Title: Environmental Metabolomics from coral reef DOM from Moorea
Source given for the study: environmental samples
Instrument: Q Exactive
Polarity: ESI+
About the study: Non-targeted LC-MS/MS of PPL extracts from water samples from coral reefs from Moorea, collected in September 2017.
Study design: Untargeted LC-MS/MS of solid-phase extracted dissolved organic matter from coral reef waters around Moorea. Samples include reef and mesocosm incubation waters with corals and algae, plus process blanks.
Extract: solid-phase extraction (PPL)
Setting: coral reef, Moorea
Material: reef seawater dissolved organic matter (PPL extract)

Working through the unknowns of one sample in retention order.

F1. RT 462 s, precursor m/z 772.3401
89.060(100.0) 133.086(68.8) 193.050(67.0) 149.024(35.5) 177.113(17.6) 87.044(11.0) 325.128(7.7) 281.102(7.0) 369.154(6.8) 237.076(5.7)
By mass alone: 133.086 C6H13O3+, 89.060 C4H9O2+, 87.044 C4H7O2+. Commonly read as 133.086 (polyethylene glycol unit), 89.060 (polyethylene glycol unit), though other structures fit. No formula scored well. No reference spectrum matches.

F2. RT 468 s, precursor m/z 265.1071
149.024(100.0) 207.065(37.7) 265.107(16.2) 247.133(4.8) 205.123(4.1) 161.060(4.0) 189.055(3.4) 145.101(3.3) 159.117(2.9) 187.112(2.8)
No formula scored well. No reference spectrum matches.

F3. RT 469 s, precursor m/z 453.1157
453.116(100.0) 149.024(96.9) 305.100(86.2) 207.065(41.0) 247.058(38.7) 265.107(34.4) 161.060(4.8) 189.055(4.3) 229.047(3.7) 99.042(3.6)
No formula scored well. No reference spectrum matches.

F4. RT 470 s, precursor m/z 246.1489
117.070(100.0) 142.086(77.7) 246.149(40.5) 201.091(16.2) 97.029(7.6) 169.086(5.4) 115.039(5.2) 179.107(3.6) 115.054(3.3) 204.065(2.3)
By mass alone: 142.086 C7H12NO2+, 117.070 C9H9+, 97.029 C5H5O2+. No formula scored well. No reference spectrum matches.

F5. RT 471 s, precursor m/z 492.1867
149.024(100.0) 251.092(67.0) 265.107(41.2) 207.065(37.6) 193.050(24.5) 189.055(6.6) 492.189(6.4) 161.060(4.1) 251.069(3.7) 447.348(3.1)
No formula scored well. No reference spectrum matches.

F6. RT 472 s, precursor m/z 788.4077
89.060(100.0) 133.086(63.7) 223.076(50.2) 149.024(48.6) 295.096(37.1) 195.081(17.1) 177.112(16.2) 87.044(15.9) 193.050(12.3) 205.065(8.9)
By mass alone: 133.086 C6H13O3+, 89.060 C4H9O2+, 87.044 C4H7O2+. Commonly read as 133.086 (polyethylene glycol unit), 89.060 (polyethylene glycol unit), though other structures fit. No formula scored well. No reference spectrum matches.

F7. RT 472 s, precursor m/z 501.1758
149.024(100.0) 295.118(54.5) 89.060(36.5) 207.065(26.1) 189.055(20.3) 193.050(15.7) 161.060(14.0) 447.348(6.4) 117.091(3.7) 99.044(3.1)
By mass alone: 89.060 C4H9O2+. Commonly read as 89.060 (polyethylene glycol unit), though other structures fit. No formula scored well. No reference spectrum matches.

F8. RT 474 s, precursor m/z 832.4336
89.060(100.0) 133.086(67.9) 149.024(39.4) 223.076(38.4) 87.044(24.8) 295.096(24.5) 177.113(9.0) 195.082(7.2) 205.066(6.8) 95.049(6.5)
By mass alone: 133.086 C6H13O3+, 95.049 C6H7O+, 89.060 C4H9O2+, 87.044 C4H7O2+. Commonly read as 133.086 (polyethylene glycol unit), 89.060 (polyethylene glycol unit), though other structures fit. No formula scored well. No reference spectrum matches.

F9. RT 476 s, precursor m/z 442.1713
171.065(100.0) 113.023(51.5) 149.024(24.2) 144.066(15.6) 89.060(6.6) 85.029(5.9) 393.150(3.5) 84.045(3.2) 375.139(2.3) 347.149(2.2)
By mass alone: 171.065 C8H11O4+, 144.066 C6H10NO3+, 113.023 C5H5O3+, 89.060 C4H9O2+, 85.029 C4H5O2+. No formula scored well. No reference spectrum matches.

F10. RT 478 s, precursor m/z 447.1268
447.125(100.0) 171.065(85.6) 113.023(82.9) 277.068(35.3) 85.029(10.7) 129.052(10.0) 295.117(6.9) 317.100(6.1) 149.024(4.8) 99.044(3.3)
By mass alone: 171.065 C8H11O4+, 113.023 C5H5O3+, 85.029 C4H5O2+. No formula scored well. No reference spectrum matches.

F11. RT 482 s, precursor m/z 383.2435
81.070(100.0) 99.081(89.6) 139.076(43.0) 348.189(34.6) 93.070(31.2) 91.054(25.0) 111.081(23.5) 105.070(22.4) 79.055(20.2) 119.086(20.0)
By mass alone: 139.076 C8H11O2+, 119.086 C9H11+, 111.081 C7H11O+, 105.070 C8H9+, 99.081 C6H11O+, 93.070 C7H9+, 91.054 C7H7+, 81.070 C6H9+, 79.055 C6H7+. Commonly read as 91.054 (benzyl or tropylium), though other structures fit. No formula scored well. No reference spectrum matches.

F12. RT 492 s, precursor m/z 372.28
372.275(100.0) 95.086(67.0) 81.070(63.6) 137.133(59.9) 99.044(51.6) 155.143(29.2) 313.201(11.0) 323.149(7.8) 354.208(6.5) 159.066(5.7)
By mass alone: 159.066 C7H11O4+, 155.143 C10H19O+, 137.133 C10H17+, 99.044 C5H7O2+, 95.086 C7H11+, 81.070 C6H9+. No formula scored well. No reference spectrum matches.

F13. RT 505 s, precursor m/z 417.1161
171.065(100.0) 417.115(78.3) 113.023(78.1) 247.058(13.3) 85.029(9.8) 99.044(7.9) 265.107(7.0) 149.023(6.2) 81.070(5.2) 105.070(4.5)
By mass alone: 171.065 C8H11O4+, 113.023 C5H5O3+, 99.044 C5H7O2+, 85.029 C4H5O2+, 81.070 C6H9+. No formula scored well. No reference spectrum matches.

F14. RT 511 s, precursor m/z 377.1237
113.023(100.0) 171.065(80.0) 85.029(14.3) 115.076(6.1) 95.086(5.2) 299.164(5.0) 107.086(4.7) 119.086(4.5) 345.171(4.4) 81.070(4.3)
By mass alone: 171.065 C8H11O4+, 115.076 C6H11O2+, 113.023 C5H5O3+, 95.086 C7H11+, 85.029 C4H5O2+. No formula scored well. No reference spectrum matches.

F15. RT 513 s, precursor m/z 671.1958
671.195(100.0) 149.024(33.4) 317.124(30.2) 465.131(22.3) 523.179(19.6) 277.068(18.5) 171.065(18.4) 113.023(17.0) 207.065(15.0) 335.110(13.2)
By mass alone: 171.065 C8H11O4+, 113.023 C5H5O3+. No formula scored well. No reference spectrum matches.

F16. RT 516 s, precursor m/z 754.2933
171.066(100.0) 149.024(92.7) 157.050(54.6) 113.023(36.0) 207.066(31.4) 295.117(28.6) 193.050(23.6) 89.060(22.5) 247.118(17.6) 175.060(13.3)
By mass alone: 171.066 C8H11O4+, 157.050 C7H9O4+, 113.023 C5H5O3+, 89.060 C4H9O2+. Commonly read as 89.060 (polyethylene glycol unit), though other structures fit. No formula scored well. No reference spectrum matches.

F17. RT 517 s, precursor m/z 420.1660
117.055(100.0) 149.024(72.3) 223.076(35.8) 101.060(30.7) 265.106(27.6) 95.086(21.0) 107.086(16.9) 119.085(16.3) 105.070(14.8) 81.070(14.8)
By mass alone: 119.085 C9H11+, 117.055 C5H9O3+, 107.086 C8H11+, 105.070 C8H9+, 101.060 C5H9O2+, 95.086 C7H11+, 81.070 C6H9+. No formula scored well. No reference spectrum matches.

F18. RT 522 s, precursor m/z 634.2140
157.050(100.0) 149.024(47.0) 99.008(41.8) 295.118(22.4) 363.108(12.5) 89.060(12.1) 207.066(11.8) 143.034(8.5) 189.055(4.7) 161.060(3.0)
By mass alone: 157.050 C7H9O4+, 143.034 C6H7O4+, 99.008 C4H3O3+, 89.060 C4H9O2+. No formula scored well. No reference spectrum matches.

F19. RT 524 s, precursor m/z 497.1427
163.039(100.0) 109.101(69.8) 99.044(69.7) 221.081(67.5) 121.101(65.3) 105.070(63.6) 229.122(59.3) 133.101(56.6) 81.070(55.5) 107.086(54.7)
By mass alone: 133.101 C10H13+, 121.101 C9H13+, 109.101 C8H13+, 107.086 C8H11+, 105.070 C8H9+, 99.044 C5H7O2+, 81.070 C6H9+. No formula scored well. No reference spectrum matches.

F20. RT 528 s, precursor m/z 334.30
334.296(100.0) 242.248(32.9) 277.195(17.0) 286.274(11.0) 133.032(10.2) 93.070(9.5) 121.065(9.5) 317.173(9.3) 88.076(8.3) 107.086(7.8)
By mass alone: 121.065 C8H9O+, 107.086 C8H11+, 93.070 C7H9+, 88.076 C4H10NO+. No formula scored well. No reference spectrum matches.

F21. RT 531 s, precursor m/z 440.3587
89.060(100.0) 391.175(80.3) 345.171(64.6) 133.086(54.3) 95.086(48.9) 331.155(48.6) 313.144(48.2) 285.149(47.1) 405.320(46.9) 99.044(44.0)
By mass alone: 133.086 C6H13O3+, 99.044 C5H7O2+, 95.086 C7H11+, 89.060 C4H9O2+. Commonly read as 133.086 (polyethylene glycol unit), 89.060 (polyethylene glycol unit), though other structures fit. No formula scored well. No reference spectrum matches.

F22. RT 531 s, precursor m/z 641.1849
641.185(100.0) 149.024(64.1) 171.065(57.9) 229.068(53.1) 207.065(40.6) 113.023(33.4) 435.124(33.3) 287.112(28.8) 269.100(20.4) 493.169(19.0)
By mass alone: 171.065 C8H11O4+, 113.023 C5H5O3+. No formula scored well. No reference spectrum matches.

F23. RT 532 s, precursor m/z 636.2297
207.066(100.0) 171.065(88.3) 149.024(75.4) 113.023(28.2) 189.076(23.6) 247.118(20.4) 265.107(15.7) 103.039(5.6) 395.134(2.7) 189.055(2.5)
By mass alone: 171.065 C8H11O4+, 113.023 C5H5O3+, 103.039 C4H7O3+. No formula scored well. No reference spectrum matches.

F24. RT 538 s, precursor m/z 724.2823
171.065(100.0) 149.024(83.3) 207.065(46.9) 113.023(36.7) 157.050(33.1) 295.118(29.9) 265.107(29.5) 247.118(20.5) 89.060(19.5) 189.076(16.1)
By mass alone: 171.065 C8H11O4+, 157.050 C7H9O4+, 113.023 C5H5O3+, 89.060 C4H9O2+. Commonly read as 89.060 (polyethylene glycol unit), though other structures fit. No formula scored well. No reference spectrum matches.

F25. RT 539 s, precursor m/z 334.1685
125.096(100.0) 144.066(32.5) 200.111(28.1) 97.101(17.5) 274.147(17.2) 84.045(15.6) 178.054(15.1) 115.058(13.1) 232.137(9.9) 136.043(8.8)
By mass alone: 144.066 C6H10NO3+, 125.096 C8H13O+, 97.101 C7H13+, 84.045 C4H6NO+. Commonly read as 84.045 (glutamate or glutamine fragment), though other structures fit. No formula scored well. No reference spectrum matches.

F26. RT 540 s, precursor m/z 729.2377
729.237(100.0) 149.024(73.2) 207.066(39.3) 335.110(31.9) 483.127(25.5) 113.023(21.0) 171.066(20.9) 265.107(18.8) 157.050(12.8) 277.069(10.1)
By mass alone: 171.066 C8H11O4+, 157.050 C7H9O4+, 113.023 C5H5O3+. No formula scored well. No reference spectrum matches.

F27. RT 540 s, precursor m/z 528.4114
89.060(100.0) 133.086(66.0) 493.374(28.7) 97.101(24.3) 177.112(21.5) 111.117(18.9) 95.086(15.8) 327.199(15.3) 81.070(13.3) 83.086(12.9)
By mass alone: 133.086 C6H13O3+, 111.117 C8H15+, 97.101 C7H13+, 95.086 C7H11+, 89.060 C4H9O2+, 83.086 C6H11+, 81.070 C6H9+. Commonly read as 133.086 (polyethylene glycol unit), 89.060 (polyethylene glycol unit), though other structures fit. No formula scored well. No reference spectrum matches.

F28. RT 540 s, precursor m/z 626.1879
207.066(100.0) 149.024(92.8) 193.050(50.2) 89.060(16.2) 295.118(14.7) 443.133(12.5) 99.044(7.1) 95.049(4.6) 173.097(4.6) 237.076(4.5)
By mass alone: 99.044 C5H7O2+, 89.060 C4H9O2+. Commonly read as 89.060 (polyethylene glycol unit), though other structures fit. No formula scored well. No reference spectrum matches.

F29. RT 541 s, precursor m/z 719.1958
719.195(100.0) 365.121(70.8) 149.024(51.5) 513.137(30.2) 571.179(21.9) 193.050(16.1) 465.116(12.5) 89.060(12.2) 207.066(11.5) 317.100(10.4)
By mass alone: 89.060 C4H9O2+. Commonly read as 89.060 (polyethylene glycol unit), though other structures fit. No formula scored well. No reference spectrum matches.

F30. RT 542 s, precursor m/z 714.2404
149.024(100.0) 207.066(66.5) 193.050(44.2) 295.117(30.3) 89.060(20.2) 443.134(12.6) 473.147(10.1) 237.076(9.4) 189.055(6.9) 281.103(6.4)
By mass alone: 89.060 C4H9O2+. Commonly read as 89.060 (polyethylene glycol unit), though other structures fit. No formula scored well. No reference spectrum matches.

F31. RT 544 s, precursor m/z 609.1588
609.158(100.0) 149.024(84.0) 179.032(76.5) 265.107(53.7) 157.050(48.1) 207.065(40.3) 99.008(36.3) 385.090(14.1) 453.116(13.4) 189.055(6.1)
By mass alone: 157.050 C7H9O4+, 99.008 C4H3O3+. No formula scored well. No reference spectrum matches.

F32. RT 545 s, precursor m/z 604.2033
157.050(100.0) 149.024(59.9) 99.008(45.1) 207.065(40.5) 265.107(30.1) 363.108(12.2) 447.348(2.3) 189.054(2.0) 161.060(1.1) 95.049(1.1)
By mass alone: 157.050 C7H9O4+, 99.008 C4H3O3+. No formula scored well. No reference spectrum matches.

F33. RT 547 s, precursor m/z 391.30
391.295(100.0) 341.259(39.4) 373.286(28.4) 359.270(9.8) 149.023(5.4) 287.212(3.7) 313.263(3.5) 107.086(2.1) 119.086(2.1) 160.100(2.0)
By mass alone: 119.086 C9H11+, 107.086 C8H11+. No formula scored well. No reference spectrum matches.

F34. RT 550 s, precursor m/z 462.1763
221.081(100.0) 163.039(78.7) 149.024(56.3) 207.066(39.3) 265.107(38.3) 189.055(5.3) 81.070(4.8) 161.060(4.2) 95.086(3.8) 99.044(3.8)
No formula scored well. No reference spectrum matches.
